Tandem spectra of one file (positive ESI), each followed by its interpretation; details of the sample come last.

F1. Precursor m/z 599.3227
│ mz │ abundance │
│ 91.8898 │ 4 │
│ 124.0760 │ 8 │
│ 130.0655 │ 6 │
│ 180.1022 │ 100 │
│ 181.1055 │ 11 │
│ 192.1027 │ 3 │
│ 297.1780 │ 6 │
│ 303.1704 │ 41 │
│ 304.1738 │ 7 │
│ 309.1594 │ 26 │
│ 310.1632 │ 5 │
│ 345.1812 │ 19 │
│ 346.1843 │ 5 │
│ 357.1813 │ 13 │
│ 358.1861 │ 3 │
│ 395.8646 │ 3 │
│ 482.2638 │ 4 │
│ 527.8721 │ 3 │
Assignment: Low-mass fragments fit 130.0655 C9H8N+, 124.0760 C7H10NO+. Elutes at 4.6 min.

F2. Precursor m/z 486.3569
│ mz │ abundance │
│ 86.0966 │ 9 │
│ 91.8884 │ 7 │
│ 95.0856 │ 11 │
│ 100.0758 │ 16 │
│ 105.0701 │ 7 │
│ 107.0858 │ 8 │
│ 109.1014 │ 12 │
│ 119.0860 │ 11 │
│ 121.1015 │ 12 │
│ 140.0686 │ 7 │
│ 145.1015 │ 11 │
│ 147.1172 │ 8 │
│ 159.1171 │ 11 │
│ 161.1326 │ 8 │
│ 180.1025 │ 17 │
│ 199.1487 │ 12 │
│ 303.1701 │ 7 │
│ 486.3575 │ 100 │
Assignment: Low-mass fragments fit 161.1326 C12H17+, 159.1171 C12H15+, 147.1172 C11H15+, 145.1015 C11H13+, 121.1015 C9H13+, 119.0860 C9H11+, 109.1014 C8H13+, 107.0858 C8H11+, 105.0701 C8H9+, 100.0758 C5H10NO+, 95.0856 C7H11+, 86.0966 C5H12N+. Formula candidates: C30H48NO4+ (score 0.28, explains 87%). Elutes at 3.8 min.

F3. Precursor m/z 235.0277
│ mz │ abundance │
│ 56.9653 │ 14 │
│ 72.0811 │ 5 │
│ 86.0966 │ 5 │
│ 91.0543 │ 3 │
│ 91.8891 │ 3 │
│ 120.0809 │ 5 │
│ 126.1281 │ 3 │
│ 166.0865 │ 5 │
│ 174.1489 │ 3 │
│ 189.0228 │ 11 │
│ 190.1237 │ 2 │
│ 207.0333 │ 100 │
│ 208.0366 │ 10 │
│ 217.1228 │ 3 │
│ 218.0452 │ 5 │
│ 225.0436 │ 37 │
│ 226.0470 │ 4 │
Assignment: Likely siloxane background ion. Confidence 0.95. Elutes at 3.4 min.

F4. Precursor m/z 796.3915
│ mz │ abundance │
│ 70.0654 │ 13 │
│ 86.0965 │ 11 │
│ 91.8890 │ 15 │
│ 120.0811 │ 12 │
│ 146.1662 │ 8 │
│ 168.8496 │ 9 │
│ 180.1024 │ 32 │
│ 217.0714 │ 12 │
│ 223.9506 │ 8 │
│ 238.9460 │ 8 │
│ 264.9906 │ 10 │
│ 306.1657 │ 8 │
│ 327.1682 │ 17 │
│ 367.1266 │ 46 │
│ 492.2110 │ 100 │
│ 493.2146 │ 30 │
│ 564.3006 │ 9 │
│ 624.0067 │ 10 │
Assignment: Low-mass fragments fit 120.0811 C8H10N+, 86.0965 C5H12N+, 70.0654 C4H8N+. Elutes at 3.6 min.

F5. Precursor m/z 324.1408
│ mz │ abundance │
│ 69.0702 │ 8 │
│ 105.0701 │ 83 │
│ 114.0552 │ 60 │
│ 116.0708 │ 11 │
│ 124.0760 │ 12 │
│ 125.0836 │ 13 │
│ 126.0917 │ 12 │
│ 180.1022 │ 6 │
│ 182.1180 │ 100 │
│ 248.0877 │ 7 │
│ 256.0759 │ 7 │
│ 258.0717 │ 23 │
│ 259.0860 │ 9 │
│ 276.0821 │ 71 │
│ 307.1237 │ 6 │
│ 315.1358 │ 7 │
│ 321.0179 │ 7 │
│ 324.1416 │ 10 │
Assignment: Low-mass fragments fit 126.0917 C7H12NO+, 124.0760 C7H10NO+, 116.0708 C5H10NO2+, 114.0552 C5H8NO2+, 105.0701 C8H9+, 69.0702 C5H9+. Formula candidates: C20H19FNO2+ (score 0.38, explains 78%). Elutes at 3.3 min.

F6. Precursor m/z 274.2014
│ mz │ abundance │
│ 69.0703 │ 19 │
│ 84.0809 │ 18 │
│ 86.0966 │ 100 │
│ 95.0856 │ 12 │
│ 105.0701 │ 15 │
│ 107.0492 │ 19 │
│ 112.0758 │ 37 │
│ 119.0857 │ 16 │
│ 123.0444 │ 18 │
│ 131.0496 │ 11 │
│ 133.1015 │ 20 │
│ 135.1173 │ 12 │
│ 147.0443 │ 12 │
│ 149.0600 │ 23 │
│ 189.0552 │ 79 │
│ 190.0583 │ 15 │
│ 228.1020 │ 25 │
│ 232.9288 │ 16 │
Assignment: Low-mass fragments fit 112.0758 C6H10NO+, 95.0856 C7H11+, 86.0966 C5H12N+, 84.0809 C5H10N+, 69.0703 C5H9+. Elutes at 3.7 min.

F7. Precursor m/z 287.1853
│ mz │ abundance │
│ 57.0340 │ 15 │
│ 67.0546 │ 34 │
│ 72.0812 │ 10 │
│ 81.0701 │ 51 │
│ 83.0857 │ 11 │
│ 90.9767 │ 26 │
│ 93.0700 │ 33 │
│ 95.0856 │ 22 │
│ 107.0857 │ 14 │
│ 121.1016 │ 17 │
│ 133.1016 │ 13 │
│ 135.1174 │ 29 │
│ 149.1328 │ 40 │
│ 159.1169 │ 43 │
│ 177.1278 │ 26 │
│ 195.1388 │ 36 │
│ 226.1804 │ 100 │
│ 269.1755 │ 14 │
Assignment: Composition C15H27O5+; not identified further. A better scan would help confirm this. Confidence 0.94. Elutes at 3.8 min.
Peaks: 269.1755: C15H25O4+ loss of H2O; 195.1388: C12H19O2+ loss of C3H8O3; 177.1278: C12H17O+ loss of C3H10O4; 159.1169: C12H15+ loss of C3H12O5; 149.1328: C11H17+ loss of C4H10O5; 135.1174: C10H15+ loss of C5H12O5; 133.1016: C10H13+ loss of C5H14O5; 121.1016: C9H13+ loss of C6H14O5; 107.0857: C8H11+ loss of C7H16O5; 95.0856: C7H11+ loss of C8H16O5; 93.0700: C7H9+ loss of C8H18O5; 83.0857: C6H11+; 81.0701: C6H9+; 67.0546: C5H7+; 57.0340: C3H5O+

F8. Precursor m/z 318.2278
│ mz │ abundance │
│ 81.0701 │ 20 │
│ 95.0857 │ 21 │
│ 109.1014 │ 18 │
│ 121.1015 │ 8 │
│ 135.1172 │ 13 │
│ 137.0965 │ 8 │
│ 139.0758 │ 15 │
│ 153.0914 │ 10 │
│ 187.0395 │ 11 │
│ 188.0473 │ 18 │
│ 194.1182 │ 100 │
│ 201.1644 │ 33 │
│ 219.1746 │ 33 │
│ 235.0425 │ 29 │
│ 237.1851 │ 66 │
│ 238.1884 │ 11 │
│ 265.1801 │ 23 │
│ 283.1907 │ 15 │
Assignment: Ion C16H32NO5+, likely [M+NH4]+ of C16H28O5; structure open. Confidence 0.94. Elutes at 4.1 min.
Peaks: 283.1907: C16H27O4+ loss of H2O + NH3; 265.1801: C16H25O3+ loss of 2 H2O + NH3; 237.1851: C15H25O2+ loss of CH7NO3; 219.1746: C15H23O+ loss of CH9NO4; 201.1644: C15H21+ loss of CH11NO5; 153.0914: C9H13O2+ loss of C7H19NO3; 139.0758: C8H11O2+ loss of C8H21NO3; 137.0965: C9H13O+ loss of C7H19NO4; 135.1172: C10H15+ loss of C6H17NO5; 121.1015: C9H13+ loss of C7H19NO5; 109.1014: C8H13+; 95.0857: C7H11+; 81.0701: C6H9+

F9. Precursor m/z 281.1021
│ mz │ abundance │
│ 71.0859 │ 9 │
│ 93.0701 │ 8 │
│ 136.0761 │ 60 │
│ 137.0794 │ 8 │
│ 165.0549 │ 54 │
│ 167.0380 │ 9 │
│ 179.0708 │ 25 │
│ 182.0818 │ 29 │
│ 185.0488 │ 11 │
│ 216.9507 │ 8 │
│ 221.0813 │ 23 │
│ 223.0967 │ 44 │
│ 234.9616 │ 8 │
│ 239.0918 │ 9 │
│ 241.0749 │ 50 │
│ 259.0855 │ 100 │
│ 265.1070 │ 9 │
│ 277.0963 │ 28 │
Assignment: Best ion formula, uncertain: C14H17O6+. Much of the strong signal is not assigned to this ion. Elutes at 3.3 min.

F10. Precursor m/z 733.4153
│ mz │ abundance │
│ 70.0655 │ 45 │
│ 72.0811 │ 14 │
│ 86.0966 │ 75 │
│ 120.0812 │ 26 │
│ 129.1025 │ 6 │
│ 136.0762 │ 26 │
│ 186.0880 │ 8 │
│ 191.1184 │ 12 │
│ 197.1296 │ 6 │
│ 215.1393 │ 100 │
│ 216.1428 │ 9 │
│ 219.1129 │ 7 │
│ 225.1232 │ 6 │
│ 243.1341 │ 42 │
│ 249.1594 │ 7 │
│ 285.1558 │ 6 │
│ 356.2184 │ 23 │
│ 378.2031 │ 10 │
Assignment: Low-mass fragments fit 136.0762 C8H10NO+, 129.1025 C6H13N2O+, 120.0812 C8H10N+, 86.0966 C5H12N+, 72.0811 C4H10N+, 70.0655 C4H8N+. Elutes at 3.0 min.

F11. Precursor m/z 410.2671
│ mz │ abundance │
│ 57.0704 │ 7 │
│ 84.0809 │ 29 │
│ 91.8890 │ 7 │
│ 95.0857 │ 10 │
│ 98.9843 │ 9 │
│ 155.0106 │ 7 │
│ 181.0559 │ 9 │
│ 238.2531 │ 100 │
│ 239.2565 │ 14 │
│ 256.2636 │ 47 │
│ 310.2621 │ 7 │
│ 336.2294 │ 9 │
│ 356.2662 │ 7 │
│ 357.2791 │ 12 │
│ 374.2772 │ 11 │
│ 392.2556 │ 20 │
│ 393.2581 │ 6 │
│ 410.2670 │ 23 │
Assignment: Probably LPE O-14:1, C19H40NO6P, as [M+H]+. Confidence 0.89. Elutes at 4.9 min.
Peaks: 410.2670: C19H41NO6P+ (precursor); 392.2556: C19H39NO5P+ loss of H2O; 336.2294: C16H35NO4P+ loss of C3H6O2; 256.2636: C16H34NO+ loss of C3H7O5P; 238.2531: C16H32N+ loss of C3H9O6P; 155.0106: C3H8O5P+; 98.9843: H4O4P+; 95.0857: C7H11+; 84.0809: C5H10N+; 57.0704: C4H9+

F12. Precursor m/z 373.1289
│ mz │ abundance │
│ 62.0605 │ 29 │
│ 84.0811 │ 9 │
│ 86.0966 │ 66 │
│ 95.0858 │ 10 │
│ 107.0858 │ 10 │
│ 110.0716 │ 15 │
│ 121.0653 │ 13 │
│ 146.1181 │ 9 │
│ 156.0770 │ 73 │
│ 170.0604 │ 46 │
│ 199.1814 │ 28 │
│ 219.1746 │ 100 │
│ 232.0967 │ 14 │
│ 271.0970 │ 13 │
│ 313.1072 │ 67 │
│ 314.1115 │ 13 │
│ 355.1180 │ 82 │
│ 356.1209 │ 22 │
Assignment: Precursor loses H2O to 355.1180, C2H4O2 to 313.1072. Low-mass fragments fit 156.0770 C6H10N3O2+, 146.1181 C7H16NO2+, 121.0653 C8H9O+, 110.0716 C5H8N3+, 107.0858 C8H11+, 95.0858 C7H11+, 86.0966 C5H12N+, 84.0811 C5H10N+, 62.0605 C2H8NO+. Elutes at 3.3 min.

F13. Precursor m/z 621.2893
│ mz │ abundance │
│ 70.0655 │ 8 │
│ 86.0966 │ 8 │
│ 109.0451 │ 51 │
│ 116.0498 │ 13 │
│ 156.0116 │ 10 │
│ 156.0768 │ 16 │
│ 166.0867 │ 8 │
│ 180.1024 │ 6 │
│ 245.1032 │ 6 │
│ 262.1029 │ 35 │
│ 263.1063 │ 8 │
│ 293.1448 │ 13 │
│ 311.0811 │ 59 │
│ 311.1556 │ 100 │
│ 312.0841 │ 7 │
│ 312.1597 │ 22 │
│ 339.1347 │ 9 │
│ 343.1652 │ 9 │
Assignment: Low-mass fragments fit 166.0867 C9H12NO2+, 156.0768 C6H10N3O2+, 116.0498 C8H6N+, 86.0966 C5H12N+, 70.0655 C4H8N+. Elutes at 3.4 min.

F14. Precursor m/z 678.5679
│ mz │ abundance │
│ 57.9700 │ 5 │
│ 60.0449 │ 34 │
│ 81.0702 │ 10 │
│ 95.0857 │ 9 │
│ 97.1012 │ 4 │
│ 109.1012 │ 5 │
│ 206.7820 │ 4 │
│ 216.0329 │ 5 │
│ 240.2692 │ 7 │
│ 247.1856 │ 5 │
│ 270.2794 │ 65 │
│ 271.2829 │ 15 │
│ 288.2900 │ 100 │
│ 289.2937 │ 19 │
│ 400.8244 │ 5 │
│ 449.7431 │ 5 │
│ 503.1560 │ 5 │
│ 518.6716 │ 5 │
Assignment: Best ion formula, uncertain: C41H76NO6+. Confidence 0.59. Elutes at 4.7 min.
Peaks: 288.2900: C17H38NO2+; 270.2794: C17H36NO+; 240.2692: C16H34N+; 109.1012: C8H13+; 97.1012: C7H13+; 95.0857: C7H11+; 81.0702: C6H9+; 60.0449: C2H6NO+

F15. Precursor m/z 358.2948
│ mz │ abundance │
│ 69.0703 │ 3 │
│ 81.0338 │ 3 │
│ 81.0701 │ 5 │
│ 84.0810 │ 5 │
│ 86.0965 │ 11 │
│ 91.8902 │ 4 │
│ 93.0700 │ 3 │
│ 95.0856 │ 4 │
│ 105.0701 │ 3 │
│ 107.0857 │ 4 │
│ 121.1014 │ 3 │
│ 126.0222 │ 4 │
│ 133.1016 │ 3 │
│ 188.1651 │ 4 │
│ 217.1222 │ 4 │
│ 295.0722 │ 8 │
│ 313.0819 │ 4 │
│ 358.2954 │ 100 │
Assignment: Low-mass fragments fit 133.1016 C10H13+, 121.1014 C9H13+, 107.0857 C8H11+, 105.0701 C8H9+, 95.0856 C7H11+, 93.0700 C7H9+, 86.0965 C5H12N+, 84.0810 C5H10N+, 81.0701 C6H9+, 81.0338 C5H5O+, 69.0703 C5H9+. Elutes at 3.3 min.

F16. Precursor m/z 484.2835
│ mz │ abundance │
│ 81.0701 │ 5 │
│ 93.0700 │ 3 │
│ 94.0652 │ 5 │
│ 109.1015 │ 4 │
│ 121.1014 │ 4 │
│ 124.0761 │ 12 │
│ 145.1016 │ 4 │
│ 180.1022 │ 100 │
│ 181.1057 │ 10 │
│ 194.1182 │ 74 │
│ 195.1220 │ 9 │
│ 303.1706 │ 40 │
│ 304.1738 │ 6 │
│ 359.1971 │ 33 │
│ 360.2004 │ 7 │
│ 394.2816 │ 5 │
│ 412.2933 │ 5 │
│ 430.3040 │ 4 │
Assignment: Low-mass fragments fit 124.0761 C7H10NO+, 94.0652 C6H8N+, 81.0701 C6H9+. Elutes at 4.1 min.

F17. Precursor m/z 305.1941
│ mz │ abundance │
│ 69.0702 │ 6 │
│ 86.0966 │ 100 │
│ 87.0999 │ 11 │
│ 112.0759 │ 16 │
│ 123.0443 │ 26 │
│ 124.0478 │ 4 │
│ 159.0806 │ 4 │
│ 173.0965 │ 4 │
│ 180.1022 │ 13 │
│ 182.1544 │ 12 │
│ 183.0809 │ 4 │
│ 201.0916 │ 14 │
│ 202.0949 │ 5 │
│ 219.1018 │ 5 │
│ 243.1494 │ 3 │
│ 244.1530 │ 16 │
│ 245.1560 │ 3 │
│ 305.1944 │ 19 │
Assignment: Composition C18H26NO3+; not identified further. What was isolated is the M+1 isotope of that ion. Confidence 0.90. Elutes at 4.0 min.

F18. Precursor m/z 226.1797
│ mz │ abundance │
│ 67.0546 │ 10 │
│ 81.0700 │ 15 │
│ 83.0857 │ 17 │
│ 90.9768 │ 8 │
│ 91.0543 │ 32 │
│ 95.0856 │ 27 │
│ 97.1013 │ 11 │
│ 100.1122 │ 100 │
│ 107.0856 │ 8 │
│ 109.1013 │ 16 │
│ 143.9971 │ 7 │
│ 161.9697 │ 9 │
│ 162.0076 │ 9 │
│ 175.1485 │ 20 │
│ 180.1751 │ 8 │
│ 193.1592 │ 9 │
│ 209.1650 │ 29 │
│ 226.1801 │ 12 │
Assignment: Best ion formula, uncertain: C13H24NO2+. Confidence 0.84. Elutes at 4.5 min.
Peaks: 226.1801: C13H24NO2+ (precursor); 180.1751: C12H22N+ loss of CH2O2; 109.1013: C8H13+ loss of C5H11NO2; 107.0856: C8H11+ loss of C5H13NO2; 100.1122: C6H14N+ loss of C7H10O2; 97.1013: C7H13+ loss of C6H11NO2; 95.0856: C7H11+ loss of C6H13NO2; 91.0543: C7H7+ loss of C6H17NO2; 83.0857: C6H11+ loss of C7H13NO2; 81.0700: C6H9+ loss of C7H15NO2; 67.0546: C5H7+ loss of C8H17NO2

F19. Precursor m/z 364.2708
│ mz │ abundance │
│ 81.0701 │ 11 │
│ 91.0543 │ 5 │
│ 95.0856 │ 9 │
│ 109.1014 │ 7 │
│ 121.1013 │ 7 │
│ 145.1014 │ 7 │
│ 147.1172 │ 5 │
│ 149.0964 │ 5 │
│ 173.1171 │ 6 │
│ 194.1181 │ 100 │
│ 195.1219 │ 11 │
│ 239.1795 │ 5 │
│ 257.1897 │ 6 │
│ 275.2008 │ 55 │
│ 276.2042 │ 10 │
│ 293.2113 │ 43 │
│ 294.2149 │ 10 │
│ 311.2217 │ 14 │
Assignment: Best ion formula, uncertain: C18H38NO6+. This ion alone may not settle the call. Confidence 0.63. Elutes at 3.7 min.
Peaks: 311.2217: C18H31O4+ loss of 2 H2O + NH3; 293.2113: C18H29O3+ loss of H9NO3; 275.2008: C18H27O2+ loss of H11NO4; 194.1181: C11H16NO2+ loss of C7H22O4; 173.1171: C9H17O3+ loss of C9H21NO3; 149.0964: C10H13O+; 147.1172: C11H15+; 145.1014: C11H13+; 121.1013: C9H13+; 109.1014: C8H13+; 95.0856: C7H11+; 91.0543: C7H7+; 81.0701: C6H9+

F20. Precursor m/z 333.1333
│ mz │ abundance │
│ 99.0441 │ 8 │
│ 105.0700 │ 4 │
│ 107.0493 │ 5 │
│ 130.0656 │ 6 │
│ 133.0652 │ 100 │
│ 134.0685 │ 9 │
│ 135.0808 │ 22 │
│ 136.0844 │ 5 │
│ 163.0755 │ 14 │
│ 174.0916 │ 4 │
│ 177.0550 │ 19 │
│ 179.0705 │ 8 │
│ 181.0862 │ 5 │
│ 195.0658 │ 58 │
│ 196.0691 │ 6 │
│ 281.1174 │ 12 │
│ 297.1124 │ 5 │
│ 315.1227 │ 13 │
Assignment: Ion C18H21O6+, likely [M+H]+ of C18H20O6; structure open. Confidence 0.76. Elutes at 3.1 min.
Peaks: 315.1227: C18H19O5+ loss of H2O; 297.1124: C18H17O4+ loss of 2 H2O; 195.0658: C10H11O4+ loss of C8H10O2; 181.0862: C10H13O3+ loss of C8H8O3; 179.0705: C10H11O3+ loss of C8H10O3; 177.0550: C10H9O3+ loss of C8H12O3; 163.0755: C10H11O2+ loss of C8H10O4; 135.0808: C9H11O+ loss of C9H10O5; 133.0652: C9H9O+; 107.0493: C7H7O+; 105.0700: C8H9+; 99.0441: C5H7O2+

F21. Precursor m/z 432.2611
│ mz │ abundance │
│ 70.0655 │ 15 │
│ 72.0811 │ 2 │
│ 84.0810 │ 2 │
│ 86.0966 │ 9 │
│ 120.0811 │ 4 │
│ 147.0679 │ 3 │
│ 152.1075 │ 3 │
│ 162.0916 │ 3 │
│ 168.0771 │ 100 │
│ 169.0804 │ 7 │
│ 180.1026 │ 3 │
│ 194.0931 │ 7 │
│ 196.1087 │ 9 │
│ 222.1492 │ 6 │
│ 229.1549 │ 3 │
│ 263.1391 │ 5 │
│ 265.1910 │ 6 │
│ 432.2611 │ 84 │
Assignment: Tentatively COc1nc(N2CCN(CCCCN3C(=O)CC4(CCCC4)CC3=O)CC2)ncc1O (C22H33N5O4, [M+H]+). Class: Diazinanes. Confidence 0.53. Elutes at 3.0 min.
Peaks: 432.2611: C22H34N5O4+ (precursor); 265.1910: C15H25N2O2+ loss of C7H9N3O2; 263.1391: C14H19N2O3+ loss of C8H15N3O; 222.1492: C13H20NO2+; 196.1087: C9H14N3O2+; 194.0931: C9H12N3O2+; 168.0771: C7H10N3O2+; 120.0811: C8H10N+; 86.0966: C5H12N+; 70.0655: C4H8N+
Candidates for C22H33N5O4 [M+H]+, with the chance of each: 0.53 COc1nc(N2CCN(CCCCN3C(=O)CC4(CCCC4)CC3=O)CC2)ncc1O; 0.47 other

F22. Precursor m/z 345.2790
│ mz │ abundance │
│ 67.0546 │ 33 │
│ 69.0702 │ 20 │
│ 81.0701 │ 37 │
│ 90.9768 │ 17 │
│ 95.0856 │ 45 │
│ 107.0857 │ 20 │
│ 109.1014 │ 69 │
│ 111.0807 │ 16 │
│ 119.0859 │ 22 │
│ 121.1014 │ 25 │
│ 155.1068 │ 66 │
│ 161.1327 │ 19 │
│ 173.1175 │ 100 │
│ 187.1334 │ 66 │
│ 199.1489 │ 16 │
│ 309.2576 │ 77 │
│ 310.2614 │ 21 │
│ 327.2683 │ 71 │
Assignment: Precursor loses H2O to 327.2683, 2 H2O to 309.2576. Low-mass fragments fit 161.1327 C12H17+, 155.1068 C9H15O2+, 121.1014 C9H13+, 119.0859 C9H11+, 111.0807 C7H11O+, 109.1014 C8H13+, 107.0857 C8H11+, 95.0856 C7H11+, 81.0701 C6H9+, 69.0702 C5H9+, 67.0546 C5H7+. Elutes at 5.1 min.

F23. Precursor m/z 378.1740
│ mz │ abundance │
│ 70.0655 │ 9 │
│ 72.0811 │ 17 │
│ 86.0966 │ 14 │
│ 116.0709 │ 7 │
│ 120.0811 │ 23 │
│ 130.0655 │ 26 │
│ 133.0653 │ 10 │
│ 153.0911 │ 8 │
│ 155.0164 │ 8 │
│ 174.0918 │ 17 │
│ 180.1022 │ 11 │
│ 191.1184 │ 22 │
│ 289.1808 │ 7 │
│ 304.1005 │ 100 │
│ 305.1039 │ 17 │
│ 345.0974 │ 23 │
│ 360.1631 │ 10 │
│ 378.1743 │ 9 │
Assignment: Ion C20H28NO4S+, likely [M+H]+ of C20H27NO4S; structure open. Confidence 0.84. Elutes at 3.0 min.
Peaks: 378.1743: C20H28NO4S+ (precursor); 360.1631: C20H26NO3S+ loss of H2O; 304.1005: C16H18NO3S+ loss of C4H10O; 289.1808: C18H25O3+ loss of C2H3NOS; 180.1022: C10H14NO2+ loss of C10H14O2S; 174.0918: C11H12NO+; 155.0164: C7H7O2S+; 153.0911: C9H13O2+; 133.0653: C9H9O+; 130.0655: C9H8N+; 120.0811: C8H10N+; 116.0709: C5H10NO2+; 86.0966: C5H12N+; 72.0811: C4H10N+; 70.0655: C4H8N+
Candidates for C20H27NO4S [M+H]+, with the chance of each: 0.46 domitroban, O=C(O)CCCC=CCC1C2CCC(C2)C1NS(=O)(=O)c1ccccc1; 0.54 other

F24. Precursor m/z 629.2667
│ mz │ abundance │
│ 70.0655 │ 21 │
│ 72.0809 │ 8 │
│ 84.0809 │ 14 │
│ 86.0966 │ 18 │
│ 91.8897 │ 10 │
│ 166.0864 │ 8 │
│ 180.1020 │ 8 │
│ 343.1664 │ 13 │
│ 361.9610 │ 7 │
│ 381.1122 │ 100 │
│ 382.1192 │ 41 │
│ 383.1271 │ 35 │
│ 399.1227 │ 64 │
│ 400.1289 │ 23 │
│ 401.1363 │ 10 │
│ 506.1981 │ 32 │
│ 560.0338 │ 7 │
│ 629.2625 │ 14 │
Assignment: Low-mass fragments fit 86.0966 C5H12N+, 84.0809 C5H10N+, 72.0809 C4H10N+, 70.0655 C4H8N+. Elutes at 3.4 min.

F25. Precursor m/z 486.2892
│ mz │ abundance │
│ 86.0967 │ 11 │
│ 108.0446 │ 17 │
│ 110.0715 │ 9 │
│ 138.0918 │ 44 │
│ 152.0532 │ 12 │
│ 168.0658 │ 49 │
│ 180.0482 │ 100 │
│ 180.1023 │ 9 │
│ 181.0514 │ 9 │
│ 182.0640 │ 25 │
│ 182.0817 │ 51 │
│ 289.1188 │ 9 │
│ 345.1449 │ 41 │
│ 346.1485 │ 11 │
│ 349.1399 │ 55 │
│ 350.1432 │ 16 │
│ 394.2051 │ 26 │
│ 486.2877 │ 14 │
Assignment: Low-mass fragments fit 168.0658 C8H10NO3+, 138.0918 C8H12NO+, 110.0715 C5H8N3+, 108.0446 C6H6NO+, 86.0967 C5H12N+. Elutes at 3.2 min.

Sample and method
Organism or sample type: Homo sapiens
Acquired on: Q Exactive
Preparation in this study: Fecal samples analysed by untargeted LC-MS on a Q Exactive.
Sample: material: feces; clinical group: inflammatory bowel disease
Study: IBD Stool Samples Metabolomics
